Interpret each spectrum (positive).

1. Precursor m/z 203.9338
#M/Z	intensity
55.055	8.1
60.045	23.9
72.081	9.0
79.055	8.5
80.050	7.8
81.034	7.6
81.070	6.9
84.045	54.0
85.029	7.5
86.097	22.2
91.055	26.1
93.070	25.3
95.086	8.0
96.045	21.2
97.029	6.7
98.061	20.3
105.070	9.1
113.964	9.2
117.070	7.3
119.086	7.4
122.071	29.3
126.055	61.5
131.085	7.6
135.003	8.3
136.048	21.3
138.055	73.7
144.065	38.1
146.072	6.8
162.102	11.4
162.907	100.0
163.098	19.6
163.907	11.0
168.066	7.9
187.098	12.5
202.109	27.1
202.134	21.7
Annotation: No formula scored well. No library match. Elutes at 5.7 min.

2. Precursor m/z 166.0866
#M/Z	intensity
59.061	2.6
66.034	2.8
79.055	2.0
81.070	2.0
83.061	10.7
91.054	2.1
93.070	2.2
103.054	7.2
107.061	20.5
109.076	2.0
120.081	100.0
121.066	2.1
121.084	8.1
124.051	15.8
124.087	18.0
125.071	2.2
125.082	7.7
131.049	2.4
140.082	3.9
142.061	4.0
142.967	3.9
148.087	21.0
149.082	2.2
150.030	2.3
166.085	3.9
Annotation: Likely Phenylalanine, NC(Cc1ccccc1)C(=O)O (C9H11NO2, [M+H]+). Elutes at 5.7 min.
Assigned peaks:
103.054 C8H7+
120.081 C8H10N+ phenylalanine immonium
166.085 precursor
Ranked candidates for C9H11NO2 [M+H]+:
87% Phenylalanine, NC(Cc1ccccc1)C(=O)O
13% other

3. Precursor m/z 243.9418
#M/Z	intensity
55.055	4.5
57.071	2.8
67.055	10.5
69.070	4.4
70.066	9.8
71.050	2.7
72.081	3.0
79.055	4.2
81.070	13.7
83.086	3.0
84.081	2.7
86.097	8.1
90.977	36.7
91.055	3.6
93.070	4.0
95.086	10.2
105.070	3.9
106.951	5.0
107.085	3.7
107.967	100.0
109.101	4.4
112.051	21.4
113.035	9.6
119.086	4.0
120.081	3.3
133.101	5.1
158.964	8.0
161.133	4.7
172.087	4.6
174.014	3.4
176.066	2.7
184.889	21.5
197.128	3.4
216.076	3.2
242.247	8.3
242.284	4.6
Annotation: No formula scored well. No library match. Elutes at 5.7 min.

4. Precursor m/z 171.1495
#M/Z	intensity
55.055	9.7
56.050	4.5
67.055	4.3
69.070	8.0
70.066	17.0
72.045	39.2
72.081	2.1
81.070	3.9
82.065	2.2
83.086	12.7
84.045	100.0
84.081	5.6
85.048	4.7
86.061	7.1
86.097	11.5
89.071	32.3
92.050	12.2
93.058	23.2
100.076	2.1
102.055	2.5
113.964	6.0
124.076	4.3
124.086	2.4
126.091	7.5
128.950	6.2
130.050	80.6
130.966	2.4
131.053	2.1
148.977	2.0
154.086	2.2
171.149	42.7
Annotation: Ion formula probably C9H19N2O+. Elutes at 5.7 min.
Assigned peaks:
55.055 C4H7+
56.050 C3H6N+
67.055 C5H7+
69.070 C5H9+
70.066 C4H8N+
72.045 C3H6NO+
83.086 C6H11+
84.045 C4H6NO+
84.081 C5H10N+
86.061 C4H8NO+
86.097 C5H12N+
89.071 C3H9N2O+
92.050 C6H6N+
93.058 C6H7N+•
126.091 C7H12NO+
171.149 precursor

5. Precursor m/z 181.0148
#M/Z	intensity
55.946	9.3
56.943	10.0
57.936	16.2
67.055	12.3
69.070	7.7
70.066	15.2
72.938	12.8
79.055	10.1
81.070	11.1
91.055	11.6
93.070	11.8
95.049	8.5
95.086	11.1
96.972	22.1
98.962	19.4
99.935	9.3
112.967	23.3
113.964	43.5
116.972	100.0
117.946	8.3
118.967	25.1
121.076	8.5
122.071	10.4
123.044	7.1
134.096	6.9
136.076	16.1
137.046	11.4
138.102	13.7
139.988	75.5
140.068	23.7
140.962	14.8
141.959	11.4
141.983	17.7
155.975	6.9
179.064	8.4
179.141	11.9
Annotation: Reads as inorganic or metal-containing ion. Elutes at 5.7 min.

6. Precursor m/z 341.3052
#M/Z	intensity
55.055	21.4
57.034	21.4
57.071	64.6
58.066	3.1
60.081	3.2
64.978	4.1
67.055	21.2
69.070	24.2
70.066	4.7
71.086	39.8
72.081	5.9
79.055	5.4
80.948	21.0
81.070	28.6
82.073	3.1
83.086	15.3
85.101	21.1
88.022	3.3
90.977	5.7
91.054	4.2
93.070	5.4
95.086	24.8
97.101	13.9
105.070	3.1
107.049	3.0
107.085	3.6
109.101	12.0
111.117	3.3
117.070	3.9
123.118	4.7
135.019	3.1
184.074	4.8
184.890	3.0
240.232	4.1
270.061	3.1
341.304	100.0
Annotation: Probably MG 18:0, C21H42O4, as [M+H-H2O]+. Elutes at 5.7 min.
Assigned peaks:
55.055 C4H7+
57.034 C3H5O+
57.071 C4H9+
67.055 C5H7+
69.070 C5H9+
71.086 C5H11+
79.055 C6H7+
81.070 C6H9+
83.086 C6H11+
85.101 C6H13+
91.054 C7H7+
93.070 C7H9+
95.086 C7H11+
97.101 C7H13+
105.070 C8H9+
107.049 C7H7O+
107.085 C8H11+
109.101 C8H13+
111.117 C8H15+
117.070 C9H9+
123.118 C9H15+
341.304 precursor

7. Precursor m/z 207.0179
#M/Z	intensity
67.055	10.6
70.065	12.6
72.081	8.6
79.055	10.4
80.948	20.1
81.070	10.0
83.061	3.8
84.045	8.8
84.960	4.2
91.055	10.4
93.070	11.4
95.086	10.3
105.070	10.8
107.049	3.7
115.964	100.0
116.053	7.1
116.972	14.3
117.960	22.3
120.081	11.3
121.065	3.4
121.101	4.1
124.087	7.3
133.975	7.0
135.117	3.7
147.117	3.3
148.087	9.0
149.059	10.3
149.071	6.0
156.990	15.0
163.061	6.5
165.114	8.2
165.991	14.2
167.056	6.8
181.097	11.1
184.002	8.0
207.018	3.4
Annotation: Reads as inorganic or metal-containing ion. This scan alone may not settle the call. Elutes at 5.7 min.

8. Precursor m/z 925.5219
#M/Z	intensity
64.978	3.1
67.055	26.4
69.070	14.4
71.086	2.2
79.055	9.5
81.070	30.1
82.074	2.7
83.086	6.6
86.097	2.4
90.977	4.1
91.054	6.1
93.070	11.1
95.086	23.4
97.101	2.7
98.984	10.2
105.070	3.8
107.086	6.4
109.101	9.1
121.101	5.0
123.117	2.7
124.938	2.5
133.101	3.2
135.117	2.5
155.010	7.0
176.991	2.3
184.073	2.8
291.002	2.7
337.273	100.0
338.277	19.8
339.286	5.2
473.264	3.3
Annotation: Ion formula probably C45H83O15P2+. Elutes at 5.7 min.

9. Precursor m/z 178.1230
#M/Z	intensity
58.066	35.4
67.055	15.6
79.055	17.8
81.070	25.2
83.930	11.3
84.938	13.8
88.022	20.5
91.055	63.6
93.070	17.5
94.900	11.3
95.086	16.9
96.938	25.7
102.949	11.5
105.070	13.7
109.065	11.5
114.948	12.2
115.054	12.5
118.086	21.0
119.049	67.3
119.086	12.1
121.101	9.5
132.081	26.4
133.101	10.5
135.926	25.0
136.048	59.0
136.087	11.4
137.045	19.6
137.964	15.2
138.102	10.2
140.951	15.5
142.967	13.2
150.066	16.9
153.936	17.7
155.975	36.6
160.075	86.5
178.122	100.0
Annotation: Ion formula probably C11H16NO+. Elutes at 5.7 min.

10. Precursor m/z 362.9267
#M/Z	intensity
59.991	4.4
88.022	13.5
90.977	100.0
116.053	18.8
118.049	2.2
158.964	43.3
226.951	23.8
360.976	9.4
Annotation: Reads as inorganic or metal-containing ion. Elutes at 5.7 min.

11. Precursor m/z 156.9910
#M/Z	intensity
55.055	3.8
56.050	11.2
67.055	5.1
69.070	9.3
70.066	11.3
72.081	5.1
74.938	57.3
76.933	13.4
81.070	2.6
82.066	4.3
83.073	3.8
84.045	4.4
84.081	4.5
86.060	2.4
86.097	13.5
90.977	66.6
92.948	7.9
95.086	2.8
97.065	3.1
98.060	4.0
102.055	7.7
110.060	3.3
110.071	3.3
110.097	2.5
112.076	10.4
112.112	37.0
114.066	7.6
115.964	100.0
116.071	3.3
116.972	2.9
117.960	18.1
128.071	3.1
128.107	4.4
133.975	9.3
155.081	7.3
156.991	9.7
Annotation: Reads as inorganic or metal-containing ion. This scan alone may not settle the call. Elutes at 5.7 min.

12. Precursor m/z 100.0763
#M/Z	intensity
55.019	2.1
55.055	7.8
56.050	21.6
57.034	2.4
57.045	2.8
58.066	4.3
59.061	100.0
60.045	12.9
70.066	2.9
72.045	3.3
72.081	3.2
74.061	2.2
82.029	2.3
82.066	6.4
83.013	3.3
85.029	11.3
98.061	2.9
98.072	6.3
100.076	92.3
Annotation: By mass alone: 82.066 C5H8N+. No formula scored well. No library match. Elutes at 5.7 min.

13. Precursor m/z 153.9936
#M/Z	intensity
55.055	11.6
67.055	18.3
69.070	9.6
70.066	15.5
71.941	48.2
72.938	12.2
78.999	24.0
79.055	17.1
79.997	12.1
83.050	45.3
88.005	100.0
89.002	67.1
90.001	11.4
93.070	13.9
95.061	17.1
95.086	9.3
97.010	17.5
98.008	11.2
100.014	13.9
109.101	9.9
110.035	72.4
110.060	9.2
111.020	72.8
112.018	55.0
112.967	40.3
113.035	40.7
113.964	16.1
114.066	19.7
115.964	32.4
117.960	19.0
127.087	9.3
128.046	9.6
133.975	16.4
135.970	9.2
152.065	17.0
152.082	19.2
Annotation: No formula scored well. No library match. Elutes at 5.7 min.

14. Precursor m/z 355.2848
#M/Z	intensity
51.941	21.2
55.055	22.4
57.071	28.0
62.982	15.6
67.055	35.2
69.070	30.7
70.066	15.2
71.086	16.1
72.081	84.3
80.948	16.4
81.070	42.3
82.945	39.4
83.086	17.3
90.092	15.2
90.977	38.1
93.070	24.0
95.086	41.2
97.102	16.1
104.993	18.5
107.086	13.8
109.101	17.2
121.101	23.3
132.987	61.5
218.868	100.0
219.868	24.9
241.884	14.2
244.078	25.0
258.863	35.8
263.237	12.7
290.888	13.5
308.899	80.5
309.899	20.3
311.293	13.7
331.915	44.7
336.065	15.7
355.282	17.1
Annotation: By mass alone: 121.101 C9H13+, 109.101 C8H13+, 107.086 C8H11+, 97.102 C7H13+, 95.086 C7H11+, 93.070 C7H9+, 90.092 C4H12NO+, 83.086 C6H11+, 81.070 C6H9+, 72.081 C4H10N+, 71.086 C5H11+, 70.066 C4H8N+, 69.070 C5H9+, 67.055 C5H7+, 57.071 C4H9+. Possible markers: 70.066 (proline immonium). No formula scored well. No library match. Elutes at 5.7 min.

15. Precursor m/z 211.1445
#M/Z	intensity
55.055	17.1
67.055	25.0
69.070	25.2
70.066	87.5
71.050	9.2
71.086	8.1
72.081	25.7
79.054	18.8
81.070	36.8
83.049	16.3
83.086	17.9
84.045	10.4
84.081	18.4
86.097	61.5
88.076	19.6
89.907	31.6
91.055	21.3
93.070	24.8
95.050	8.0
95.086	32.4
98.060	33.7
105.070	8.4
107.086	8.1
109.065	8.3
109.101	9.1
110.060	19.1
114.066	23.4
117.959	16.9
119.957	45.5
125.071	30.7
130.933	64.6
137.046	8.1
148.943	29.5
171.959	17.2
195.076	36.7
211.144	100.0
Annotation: Ion formula probably C11H19N2O2+. Elutes at 5.8 min.
Assigned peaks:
55.055 C4H7+
67.055 C5H7+
69.070 C5H9+
70.066 C4H8N+
71.050 C4H7O+
71.086 C5H11+
72.081 C4H10N+
79.054 C6H7+
81.070 C6H9+
83.049 C5H7O+
83.086 C6H11+
84.045 C4H6NO+
84.081 C5H10N+
86.097 C5H12N+
88.076 C4H10NO+
91.055 C7H7+
93.070 C7H9+
95.050 C6H7O+
95.086 C7H11+
98.060 C5H8NO+
105.070 C8H9+
107.086 C8H11+
109.065 C7H9O+
109.101 C8H13+
110.060 C6H8NO+
125.071 C6H9N2O+
211.144 precursor

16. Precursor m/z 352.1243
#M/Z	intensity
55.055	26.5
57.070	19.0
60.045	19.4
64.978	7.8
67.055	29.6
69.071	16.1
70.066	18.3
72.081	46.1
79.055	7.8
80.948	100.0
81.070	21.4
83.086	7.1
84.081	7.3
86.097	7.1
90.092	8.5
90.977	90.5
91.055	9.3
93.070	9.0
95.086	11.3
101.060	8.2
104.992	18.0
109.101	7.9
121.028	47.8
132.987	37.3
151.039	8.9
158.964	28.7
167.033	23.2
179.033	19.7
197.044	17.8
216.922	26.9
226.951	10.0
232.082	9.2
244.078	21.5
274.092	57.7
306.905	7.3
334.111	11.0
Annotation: Ion formula probably C13H22NO10+. This ion alone may not settle the call. Elutes at 5.8 min.

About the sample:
Instrument: Q Exactive Plus
Run type: blank
Method: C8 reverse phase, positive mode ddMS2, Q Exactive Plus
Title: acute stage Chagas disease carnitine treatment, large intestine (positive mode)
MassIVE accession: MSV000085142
